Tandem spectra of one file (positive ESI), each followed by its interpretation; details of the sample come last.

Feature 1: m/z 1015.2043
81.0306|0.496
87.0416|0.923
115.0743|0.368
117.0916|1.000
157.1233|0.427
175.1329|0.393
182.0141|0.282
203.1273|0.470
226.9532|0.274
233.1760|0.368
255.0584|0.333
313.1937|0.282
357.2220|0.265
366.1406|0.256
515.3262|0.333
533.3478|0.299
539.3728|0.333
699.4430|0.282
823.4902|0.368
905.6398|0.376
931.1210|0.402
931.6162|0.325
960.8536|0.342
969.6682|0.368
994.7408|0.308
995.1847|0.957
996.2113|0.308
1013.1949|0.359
Small ions: 117.0916 C6H13O2+. Retention time: 10.2 min.

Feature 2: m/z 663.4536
87.0449|0.056
133.1042|0.050
158.9710|0.078
159.0039|0.059
168.0881|0.059
229.1471|0.062
251.0474|0.134
307.1099|0.058
311.2960|0.065
327.0808|0.304
328.0811|0.067
383.1399|0.286 = C22H24O4P+
384.1393|0.065
439.2012|0.377 = C26H32O4P+
440.2032|0.137
495.2645|1.000 = C30H40O4P+ (C12H24 lost)
496.2638|0.288
551.3317|0.490
552.3412|0.207
568.3666|0.075
579.5590|0.061
604.5568|0.055
607.3918|0.283 = C38H56O4P+ (C4H8 lost)
608.4104|0.175
660.1526|0.065
660.4805|0.059
661.4600|0.201
663.4562|0.973 = C42H64O4P+ (precursor)
Tentatively Tris(2,4-di-tert-butylphenyl)phosphate, CC(C)(C)c1ccc(OP(=O)(Oc2ccc(C(C)(C)C)cc2C(C)(C)C)Oc2ccc(C(C)(C)C)cc2C(C)(C)C)c(C(C)(C)C)c1 (C42H63O4P, [M+H]+). Likely class: Organic phosphoric acids and derivatives. Retention time: 10.3 min.
Candidates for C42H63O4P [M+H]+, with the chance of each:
- Tris(2,4-di-tert-butylphenyl)phosphate, CC(C)(C)c1ccc(OP(=O)(Oc2ccc(C(C)(C)C)cc2C(C)(C)C)Oc2ccc(C(C)(C)C)cc2C(C)(C)C)c(C(C)(C)C)c1: 51%
- tris(2,5-ditert-butylphenyl) phosphate, CC(C)(C)c1ccc(C(C)(C)C)c(OP(=O)(Oc2cc(C(C)(C)C)ccc2C(C)(C)C)Oc2cc(C(C)(C)C)ccc2C(C)(C)C)c1: 3%
- something else: 46%

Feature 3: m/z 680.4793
81.0318|0.057
87.0431|0.099
117.0914|0.056
251.0462|0.059 = C12H12O4P+
327.0782|0.187
337.1041|0.182
363.1710|0.057 = C20H28O4P+
365.1371|0.319
366.1279|0.058
383.1399|0.237 = C22H24O4P+
439.2021|0.297 = C26H32O4P+
440.2120|0.121 = C26H33O4P+•
495.2655|0.475 = C30H40O4P+ (C12H27N lost)
496.2688|0.224
497.2685|0.053
551.3251|0.466 = C34H48O4P+ (C8H19N lost)
552.3314|0.134
553.3333|0.063
607.3890|0.379 = C38H56O4P+ (C4H11N lost)
608.3956|0.189 = C38H57O4P+•
609.4167|0.055
663.4522|1.000 = C42H64O4P+ (NH3 lost)
664.4578|0.418
665.4547|0.106
677.4074|0.167
678.4045|0.126
Likely Tris(2,4-di-tert-butylphenyl)phosphate, CC(C)(C)c1ccc(OP(=O)(Oc2ccc(C(C)(C)C)cc2C(C)(C)C)Oc2ccc(C(C)(C)C)cc2C(C)(C)C)c(C(C)(C)C)c1 (C42H63O4P, [M+NH4]+). Likely class: Organic phosphoric acids and derivatives. Retention time: 10.3 min.
Candidates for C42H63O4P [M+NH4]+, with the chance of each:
- Tris(2,4-di-tert-butylphenyl)phosphate, CC(C)(C)c1ccc(OP(=O)(Oc2ccc(C(C)(C)C)cc2C(C)(C)C)Oc2ccc(C(C)(C)C)cc2C(C)(C)C)c(C(C)(C)C)c1: 78%
- something else: 22%

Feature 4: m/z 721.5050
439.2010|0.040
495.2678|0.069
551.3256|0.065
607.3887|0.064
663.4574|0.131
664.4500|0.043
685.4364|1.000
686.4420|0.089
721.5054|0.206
Tentative composition C44H70N2O4P+. This ion alone may not settle the call. Some main peaks are unassigned, so the spectrum may be mixed. Retention time: 10.2 min.

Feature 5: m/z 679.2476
87.0443|0.115 = C4H7O2+
175.1344|0.048
200.1237|0.043
247.8315|0.044
273.1840|0.057
302.1280|0.049
327.0800|0.071
337.1048|0.645
338.1172|0.053
365.1361|1.000
366.1444|0.326
367.1436|0.040
439.2002|0.082
440.2083|0.043
495.2695|0.088
551.3317|0.165
552.3223|0.047
607.3925|0.140
631.3918|0.094
663.4588|0.372
664.4441|0.094
665.4555|0.044
675.9469|0.086
677.4117|0.336
Tentative composition C35H35N8O5S+. A better scan would help confirm this. Retention time: 10.3 min.
Candidates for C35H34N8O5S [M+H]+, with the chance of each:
- [C-]#[N+]C(=Cc1cc2c(s1)-c1ccc(N(C)CCOC(=O)NCc3ccc(COc4nc(N)nc5nc[nH]c45)cc3)cc1C2(C)C)C(=O)OC: 13%
- COC(=O)C(C#N)=Cc1cc2c(s1)-c1ccc(N(C)CCOC(=O)NCc3ccc(COc4nc(N)nc5nc[nH]c45)cc3)cc1C2(C)C: 8%
- something else: 79%

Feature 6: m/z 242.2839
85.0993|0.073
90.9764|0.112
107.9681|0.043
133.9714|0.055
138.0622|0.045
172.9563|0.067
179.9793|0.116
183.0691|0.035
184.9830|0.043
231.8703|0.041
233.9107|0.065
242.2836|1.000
Tentative composition C16H36N+. Retention time: 10.2 min.

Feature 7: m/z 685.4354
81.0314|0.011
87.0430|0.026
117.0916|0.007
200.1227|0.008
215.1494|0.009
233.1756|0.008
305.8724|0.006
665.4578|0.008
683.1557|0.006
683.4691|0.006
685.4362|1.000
Tentative composition C42H63NaO4P+. This ion alone may not settle the call. Retention time: 10.2 min.

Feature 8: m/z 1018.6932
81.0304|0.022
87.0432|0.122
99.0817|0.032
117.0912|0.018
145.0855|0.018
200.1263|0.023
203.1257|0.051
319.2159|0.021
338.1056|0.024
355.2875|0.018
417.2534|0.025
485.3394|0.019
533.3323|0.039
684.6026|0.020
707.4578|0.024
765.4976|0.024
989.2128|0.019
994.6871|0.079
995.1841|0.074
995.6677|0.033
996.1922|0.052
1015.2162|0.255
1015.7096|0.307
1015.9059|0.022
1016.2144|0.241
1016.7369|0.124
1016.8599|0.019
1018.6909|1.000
Small ions: 117.0912 C6H13O2+, 87.0432 C4H7O2+. Retention time: 10.2 min.

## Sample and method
Acquired on: maXis
Run type: blank
Title: Danone fermentation study
Accession: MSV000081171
